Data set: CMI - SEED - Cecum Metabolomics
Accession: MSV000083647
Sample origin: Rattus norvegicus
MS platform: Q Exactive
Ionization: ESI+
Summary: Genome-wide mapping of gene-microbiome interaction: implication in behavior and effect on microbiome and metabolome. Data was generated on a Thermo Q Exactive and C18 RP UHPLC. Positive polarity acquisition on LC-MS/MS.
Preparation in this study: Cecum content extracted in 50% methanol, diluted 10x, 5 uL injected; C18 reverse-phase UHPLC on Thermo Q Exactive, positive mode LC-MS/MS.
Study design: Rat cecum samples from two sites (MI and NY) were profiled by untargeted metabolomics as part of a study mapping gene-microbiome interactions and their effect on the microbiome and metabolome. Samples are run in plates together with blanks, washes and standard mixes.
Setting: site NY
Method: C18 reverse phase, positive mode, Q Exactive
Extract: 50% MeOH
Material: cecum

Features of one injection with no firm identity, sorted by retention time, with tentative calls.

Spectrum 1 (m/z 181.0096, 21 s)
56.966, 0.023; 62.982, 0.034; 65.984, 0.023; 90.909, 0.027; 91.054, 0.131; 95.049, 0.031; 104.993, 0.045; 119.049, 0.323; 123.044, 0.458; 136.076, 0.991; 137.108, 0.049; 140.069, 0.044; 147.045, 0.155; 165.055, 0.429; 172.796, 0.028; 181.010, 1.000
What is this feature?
Unassigned.

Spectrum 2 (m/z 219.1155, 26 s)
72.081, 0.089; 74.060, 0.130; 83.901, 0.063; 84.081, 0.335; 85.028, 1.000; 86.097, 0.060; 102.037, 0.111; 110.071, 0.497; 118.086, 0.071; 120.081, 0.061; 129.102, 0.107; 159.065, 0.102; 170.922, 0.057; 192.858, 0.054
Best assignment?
Small ions: 129.102 C6H13N2O+, 118.086 C5H12NO2+, 86.097 C5H12N+, 85.028 C4H5O2+, 84.081 C5H10N+, 74.060 C3H8NO+, 72.081 C4H10N+. Commonly read as 84.081 (lysine or pipecolate immonium), though other structures fit.

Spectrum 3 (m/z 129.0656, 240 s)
55.935, 0.055; 61.040, 0.127; 62.982, 0.054; 69.034, 1.000 [C4H5O+]; 70.037, 0.026; 84.081, 0.029; 86.060, 0.441 [C4H8NO+]; 88.953, 0.106; 129.065, 0.097 [C5H9N2O2+ precursor]
What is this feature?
Likely formula C5H8N2O2 ([M+H]+, ion C5H9N2O2+). Estimated probability 0.87.
Possible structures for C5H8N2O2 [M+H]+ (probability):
- N-carbamoylbut-2-enamide, CC=CC(=O)NC(N)=O (0.18)
- something else (0.82)

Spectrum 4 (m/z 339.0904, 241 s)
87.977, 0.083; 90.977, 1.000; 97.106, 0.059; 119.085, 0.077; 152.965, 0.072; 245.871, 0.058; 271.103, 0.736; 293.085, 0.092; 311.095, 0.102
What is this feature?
Neutral losses: CO to 311.095. Small ions: 119.085 C9H11+.

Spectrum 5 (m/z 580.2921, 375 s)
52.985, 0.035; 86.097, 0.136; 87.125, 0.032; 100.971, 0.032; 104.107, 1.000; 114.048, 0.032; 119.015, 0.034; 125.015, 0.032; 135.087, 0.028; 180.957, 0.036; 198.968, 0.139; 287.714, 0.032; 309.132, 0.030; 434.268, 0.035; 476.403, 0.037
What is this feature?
Small ions: 104.107 C5H14NO+, 86.097 C5H12N+. Commonly read as 104.107 (choline), though other structures fit.
